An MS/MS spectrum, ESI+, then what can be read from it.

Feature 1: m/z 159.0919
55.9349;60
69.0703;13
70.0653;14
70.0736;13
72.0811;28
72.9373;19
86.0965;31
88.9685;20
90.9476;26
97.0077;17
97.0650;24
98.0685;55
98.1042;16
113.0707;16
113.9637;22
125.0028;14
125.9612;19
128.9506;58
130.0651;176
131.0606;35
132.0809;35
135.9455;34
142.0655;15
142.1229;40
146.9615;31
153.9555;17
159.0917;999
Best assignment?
Composition C10H11N2+; not identified further. A better scan would help confirm this. It comes off at 2.0 min.

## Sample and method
Source given for the study: environmental samples
Instrument: Q Exactive
Method: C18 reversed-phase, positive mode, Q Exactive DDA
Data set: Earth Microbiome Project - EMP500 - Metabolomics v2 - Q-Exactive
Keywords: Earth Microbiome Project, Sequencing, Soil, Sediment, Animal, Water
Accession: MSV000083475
